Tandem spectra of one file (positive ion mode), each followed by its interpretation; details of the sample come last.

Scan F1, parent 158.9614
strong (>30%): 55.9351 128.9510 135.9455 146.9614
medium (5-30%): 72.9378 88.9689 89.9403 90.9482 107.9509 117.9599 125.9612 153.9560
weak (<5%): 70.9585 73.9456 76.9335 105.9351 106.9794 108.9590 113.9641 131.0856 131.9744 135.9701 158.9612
Reads as inorganic or metal-containing ion. It comes off at 384 s.

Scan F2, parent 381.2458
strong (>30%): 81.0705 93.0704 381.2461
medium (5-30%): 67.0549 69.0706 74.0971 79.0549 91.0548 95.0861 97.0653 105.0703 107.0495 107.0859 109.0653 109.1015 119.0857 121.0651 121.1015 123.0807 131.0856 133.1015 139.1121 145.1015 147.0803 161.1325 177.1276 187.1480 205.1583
By mass alone: 105.0703 C8H9+, 95.0861 C7H11+, 93.0704 C7H9+, 81.0705 C6H9+, 79.0549 C6H7+. It comes off at 384 s.

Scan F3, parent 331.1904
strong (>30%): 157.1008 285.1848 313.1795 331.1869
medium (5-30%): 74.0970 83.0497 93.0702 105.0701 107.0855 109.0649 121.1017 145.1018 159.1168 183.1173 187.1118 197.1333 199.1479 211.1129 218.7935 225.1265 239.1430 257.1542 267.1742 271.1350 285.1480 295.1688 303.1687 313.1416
Losses from the precursor: CH2O2 to 285.1848, CH2O2 + H2O to 267.1742, C5H8O4 to 199.1479. The ion is C20H27O4+. It comes off at 388 s.

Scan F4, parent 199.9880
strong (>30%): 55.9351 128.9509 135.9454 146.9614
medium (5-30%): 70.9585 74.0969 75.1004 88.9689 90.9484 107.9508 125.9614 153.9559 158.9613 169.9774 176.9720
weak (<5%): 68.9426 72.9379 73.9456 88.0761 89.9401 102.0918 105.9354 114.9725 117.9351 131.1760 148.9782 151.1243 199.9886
Reads as inorganic or metal-containing ion. It comes off at 390 s.

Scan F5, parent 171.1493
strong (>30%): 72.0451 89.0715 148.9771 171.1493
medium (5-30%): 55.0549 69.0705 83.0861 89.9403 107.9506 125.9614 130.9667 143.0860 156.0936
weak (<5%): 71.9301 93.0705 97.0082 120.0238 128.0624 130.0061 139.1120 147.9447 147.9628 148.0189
Likely formula C9H18N2O ([M+H]+, ion C9H19N2O+). It comes off at 392 s.
Chance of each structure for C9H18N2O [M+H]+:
  3-Cyclohexyl-1,1-dimethylurea, CN(C)C(=O)NC1CCCCC1: 49%
  not listed: 51%

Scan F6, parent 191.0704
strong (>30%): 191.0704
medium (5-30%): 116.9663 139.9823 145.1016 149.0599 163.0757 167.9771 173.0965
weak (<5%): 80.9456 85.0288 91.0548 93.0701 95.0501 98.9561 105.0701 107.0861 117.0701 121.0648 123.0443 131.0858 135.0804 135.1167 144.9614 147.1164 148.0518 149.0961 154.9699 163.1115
Losses from the precursor: CO to 163.0757, C2H2O to 149.0599. Ion formula probably C11H11O3+. The call may need more than this one scan. It comes off at 395 s.

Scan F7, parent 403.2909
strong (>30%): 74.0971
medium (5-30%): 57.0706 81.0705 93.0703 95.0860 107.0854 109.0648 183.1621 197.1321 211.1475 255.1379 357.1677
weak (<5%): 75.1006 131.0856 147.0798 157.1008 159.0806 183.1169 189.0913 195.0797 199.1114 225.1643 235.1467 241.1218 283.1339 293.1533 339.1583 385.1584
By mass alone: 107.0854 C8H11+, 95.0860 C7H11+, 93.0703 C7H9+, 81.0705 C6H9+, 74.0971 C4H12N+. It comes off at 395 s.

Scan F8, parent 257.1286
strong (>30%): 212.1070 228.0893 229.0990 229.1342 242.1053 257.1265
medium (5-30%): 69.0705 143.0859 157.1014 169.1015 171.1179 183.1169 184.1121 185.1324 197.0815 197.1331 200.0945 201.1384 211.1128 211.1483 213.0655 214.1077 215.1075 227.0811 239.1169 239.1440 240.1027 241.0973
Losses from the precursor: CO to 229.1342, C2H4 to 229.0990, CH3NO to 212.1070. By mass alone: 169.1015 C13H13+, 157.1014 C12H13+, 143.0859 C11H11+, 69.0705 C5H9+. It comes off at 398 s.

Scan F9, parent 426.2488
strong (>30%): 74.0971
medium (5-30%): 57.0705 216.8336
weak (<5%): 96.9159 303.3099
Ion formula probably C22H36NO7+. Another ion of the same compound would help confirm this. It comes off at 402 s.

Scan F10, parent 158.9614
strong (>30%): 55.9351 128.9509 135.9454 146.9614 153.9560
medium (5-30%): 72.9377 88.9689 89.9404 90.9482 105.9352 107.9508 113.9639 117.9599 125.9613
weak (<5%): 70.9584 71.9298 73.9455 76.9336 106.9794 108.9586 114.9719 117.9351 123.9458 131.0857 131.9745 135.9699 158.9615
Reads as inorganic or metal-containing ion. It comes off at 405 s.

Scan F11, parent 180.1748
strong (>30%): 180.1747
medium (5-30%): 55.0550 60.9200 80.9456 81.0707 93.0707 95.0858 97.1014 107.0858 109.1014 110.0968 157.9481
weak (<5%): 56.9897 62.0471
Likely formula C12H21N ([M+H]+, ion C12H22N+). It comes off at 406 s.
Chance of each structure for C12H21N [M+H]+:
  rimantadine, CC(N)C12CC3CC(CC(C3)C1)C2: 30%
  7-azadispiro[3.0.45.44]tridecane, C1CCC2(CCNC2)C2(C1)CCC2: 12%
  2-cyclohexylidenecyclohexan-1-amine, NC1CCCCC1=C1CCCCC1: 10%
  not listed: 48%

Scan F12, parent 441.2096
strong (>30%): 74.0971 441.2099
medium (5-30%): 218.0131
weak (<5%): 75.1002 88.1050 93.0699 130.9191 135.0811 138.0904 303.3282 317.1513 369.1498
The ion is C20H34NaO9+. Another ion of the same compound would help confirm this. It comes off at 407 s.

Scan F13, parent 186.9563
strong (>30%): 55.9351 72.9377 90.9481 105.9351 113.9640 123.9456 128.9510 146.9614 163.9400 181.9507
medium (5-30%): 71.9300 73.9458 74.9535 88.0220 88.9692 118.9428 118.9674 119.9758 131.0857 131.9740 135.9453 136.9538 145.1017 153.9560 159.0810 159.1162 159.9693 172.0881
Reads as inorganic or metal-containing ion. It comes off at 409 s.

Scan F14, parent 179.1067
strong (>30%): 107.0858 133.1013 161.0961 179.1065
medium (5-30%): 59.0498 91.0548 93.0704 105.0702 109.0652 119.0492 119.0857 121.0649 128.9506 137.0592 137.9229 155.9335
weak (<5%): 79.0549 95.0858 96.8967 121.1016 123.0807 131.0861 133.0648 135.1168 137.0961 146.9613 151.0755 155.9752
Losses from the precursor: H2O to 161.0961, CH2O2 to 133.1013. Fragments: 161.0961 C11H13O+, 133.1013 C10H13+. Likely formula C11H14O2 ([M+H]+, ion C11H15O2+). It comes off at 410 s.

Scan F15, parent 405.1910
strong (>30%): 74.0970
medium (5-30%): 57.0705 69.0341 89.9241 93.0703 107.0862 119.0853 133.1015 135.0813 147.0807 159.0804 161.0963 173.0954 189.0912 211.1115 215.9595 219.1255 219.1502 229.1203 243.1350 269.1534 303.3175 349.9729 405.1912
The ion is C22H29O7+. A better scan would help confirm this. Much of the strong signal is not assigned to this ion. It comes off at 411 s.

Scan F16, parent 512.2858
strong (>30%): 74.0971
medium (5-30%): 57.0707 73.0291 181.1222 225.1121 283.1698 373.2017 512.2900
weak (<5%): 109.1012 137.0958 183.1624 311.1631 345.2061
Ion formula probably C26H42NO9+. Another ion of the same compound would help confirm this. It comes off at 411 s.

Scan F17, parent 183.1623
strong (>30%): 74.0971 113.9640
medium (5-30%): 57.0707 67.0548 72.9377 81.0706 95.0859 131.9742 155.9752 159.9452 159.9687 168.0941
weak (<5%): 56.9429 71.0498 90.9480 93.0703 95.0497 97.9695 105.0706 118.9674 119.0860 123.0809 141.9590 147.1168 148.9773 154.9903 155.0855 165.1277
By mass alone: 74.0971 C4H12N+. It comes off at 416 s.

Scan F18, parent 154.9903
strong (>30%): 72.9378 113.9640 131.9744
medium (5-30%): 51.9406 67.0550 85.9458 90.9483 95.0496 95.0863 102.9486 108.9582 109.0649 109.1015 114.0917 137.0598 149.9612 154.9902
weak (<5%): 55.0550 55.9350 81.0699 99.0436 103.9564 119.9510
Reads as inorganic or metal-containing ion. It comes off at 417 s.

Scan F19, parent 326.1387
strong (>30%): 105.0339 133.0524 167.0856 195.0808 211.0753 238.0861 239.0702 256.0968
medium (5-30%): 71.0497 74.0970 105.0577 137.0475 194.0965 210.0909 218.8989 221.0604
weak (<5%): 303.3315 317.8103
Losses from the precursor: C5H8O4 to 194.0965. Likely formula C19H19NO4 ([M+H]+, ion C19H20NO4+). It comes off at 417 s.

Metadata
Source given for the study: environmental samples
Instrument: Q Exactive HF
Preparation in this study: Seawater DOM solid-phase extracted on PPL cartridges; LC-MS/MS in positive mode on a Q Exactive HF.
Setting: incubation experiment E2
Method: LC-MS/MS positive mode, Q Exactive HF
Extract: PPL solid-phase extraction
Material: seawater dissolved organic matter
Data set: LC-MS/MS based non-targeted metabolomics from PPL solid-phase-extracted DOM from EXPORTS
